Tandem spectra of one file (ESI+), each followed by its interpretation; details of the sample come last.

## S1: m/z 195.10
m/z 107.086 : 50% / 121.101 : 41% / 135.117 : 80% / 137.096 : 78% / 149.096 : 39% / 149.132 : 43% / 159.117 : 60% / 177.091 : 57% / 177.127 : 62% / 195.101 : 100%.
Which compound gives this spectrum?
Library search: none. No confident formula. By mass alone: 149.096 C10H13O+, 137.096 C9H13O+, 135.117 C10H15+, 107.086 C8H11+. It comes off at 194 s.

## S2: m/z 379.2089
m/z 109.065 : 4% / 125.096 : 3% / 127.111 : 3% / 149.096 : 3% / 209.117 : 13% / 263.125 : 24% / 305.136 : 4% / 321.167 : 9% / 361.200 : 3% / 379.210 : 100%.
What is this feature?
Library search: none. No confident formula. By mass alone: 149.096 C10H13O+, 127.111 C8H15O+, 125.096 C8H13O+, 109.065 C7H9O+. It comes off at 188 s.

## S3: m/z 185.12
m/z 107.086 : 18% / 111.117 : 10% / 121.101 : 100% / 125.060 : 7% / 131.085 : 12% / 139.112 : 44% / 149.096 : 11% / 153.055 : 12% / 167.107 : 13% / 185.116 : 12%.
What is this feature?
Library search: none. No confident formula. By mass alone: 131.085 C10H11+. It comes off at 186 s.

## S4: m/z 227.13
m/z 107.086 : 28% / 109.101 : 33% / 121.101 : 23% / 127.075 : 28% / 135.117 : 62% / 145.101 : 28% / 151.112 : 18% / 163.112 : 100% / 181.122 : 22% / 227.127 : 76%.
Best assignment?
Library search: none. No confident formula. By mass alone: 135.117 C10H15+, 109.101 C8H13+, 107.086 C8H11+. It comes off at 187 s.

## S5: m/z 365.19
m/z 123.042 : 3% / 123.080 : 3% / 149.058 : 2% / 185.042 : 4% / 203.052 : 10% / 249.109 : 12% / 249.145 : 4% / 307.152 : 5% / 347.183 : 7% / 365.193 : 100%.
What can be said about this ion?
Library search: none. No confident formula. By mass alone: 123.080 C8H11O+. It comes off at 192 s.

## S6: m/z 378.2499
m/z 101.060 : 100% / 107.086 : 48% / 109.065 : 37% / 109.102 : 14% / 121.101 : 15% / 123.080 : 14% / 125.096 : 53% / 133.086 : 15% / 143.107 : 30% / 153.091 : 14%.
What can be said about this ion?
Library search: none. No confident formula. By mass alone: 143.107 C8H15O2+, 133.086 C6H13O3+, 125.096 C8H13O+, 123.080 C8H11O+, 109.102 C8H13+, 109.065 C7H9O+, 107.086 C8H11+, 101.060 C5H9O2+. It comes off at 193 s.

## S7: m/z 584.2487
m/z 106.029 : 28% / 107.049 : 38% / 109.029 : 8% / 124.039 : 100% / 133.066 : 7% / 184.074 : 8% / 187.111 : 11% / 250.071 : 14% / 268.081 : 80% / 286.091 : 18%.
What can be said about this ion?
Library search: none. No confident formula. By mass alone: 124.039 C6H6NO2+, 109.029 C6H5O2+, 107.049 C7H7O+. It comes off at 190 s.

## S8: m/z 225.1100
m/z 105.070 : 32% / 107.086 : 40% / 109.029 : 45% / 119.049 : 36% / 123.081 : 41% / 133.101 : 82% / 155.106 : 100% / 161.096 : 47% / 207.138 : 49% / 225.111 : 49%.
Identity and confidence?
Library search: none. No confident formula. By mass alone: 155.106 C9H15O2+. It comes off at 189 s.

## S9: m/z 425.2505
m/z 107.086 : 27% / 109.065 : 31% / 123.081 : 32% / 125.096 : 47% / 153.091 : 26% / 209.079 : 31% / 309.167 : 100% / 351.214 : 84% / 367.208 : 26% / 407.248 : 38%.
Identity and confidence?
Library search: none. No confident formula. By mass alone: 125.096 C8H13O+, 123.081 C8H11O+, 109.065 C7H9O+, 107.086 C8H11+. It comes off at 191 s.

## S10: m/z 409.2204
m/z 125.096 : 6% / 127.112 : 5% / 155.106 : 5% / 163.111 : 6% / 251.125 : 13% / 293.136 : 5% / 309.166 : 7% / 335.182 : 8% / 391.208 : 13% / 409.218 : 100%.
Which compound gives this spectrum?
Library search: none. No confident formula. By mass alone: 163.111 C11H15O+, 155.106 C9H15O2+, 127.112 C8H15O+, 125.096 C8H13O+. It comes off at 186 s.

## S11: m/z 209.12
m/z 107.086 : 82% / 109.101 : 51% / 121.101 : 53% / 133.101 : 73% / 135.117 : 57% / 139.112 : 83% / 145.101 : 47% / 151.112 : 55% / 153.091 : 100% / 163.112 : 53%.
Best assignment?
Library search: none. No confident formula. It comes off at 187 s.

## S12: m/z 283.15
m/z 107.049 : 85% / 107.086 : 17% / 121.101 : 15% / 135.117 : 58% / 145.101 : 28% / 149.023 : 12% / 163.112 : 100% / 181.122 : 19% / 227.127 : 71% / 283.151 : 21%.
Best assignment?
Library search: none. No confident formula. By mass alone: 145.101 C11H13+, 107.086 C8H11+. It comes off at 187 s.

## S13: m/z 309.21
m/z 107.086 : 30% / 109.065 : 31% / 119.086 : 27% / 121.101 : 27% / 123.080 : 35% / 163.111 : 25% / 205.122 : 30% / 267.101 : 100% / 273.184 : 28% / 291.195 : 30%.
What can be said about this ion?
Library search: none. No confident formula. By mass alone: 119.086 C9H11+, 109.065 C7H9O+, 107.086 C8H11+. It comes off at 192 s.

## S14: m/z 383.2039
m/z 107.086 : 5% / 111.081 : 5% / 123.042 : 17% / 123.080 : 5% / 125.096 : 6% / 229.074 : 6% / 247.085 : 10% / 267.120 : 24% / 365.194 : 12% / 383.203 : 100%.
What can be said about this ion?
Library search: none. No confident formula. By mass alone: 125.096 C8H13O+, 123.080 C8H11O+, 111.081 C7H11O+, 107.086 C8H11+. It comes off at 186 s.

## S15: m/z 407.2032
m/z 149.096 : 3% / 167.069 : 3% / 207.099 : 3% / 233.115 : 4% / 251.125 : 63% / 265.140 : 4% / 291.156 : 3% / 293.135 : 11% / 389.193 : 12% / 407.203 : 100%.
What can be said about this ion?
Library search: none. No confident formula. By mass alone: 149.096 C10H13O+. It comes off at 194 s.

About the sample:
Listed for the study as a whole: Homo sapiens, Felis catus
Instrument: qExactive
Study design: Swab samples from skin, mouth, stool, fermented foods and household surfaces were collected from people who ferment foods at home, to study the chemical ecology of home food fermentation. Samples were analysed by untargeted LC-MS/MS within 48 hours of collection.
Extract: 70% methanol swab extract
Method: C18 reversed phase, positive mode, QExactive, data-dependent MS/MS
Study: Fermentation Festival Samples GNPS
Tags: Fermentation
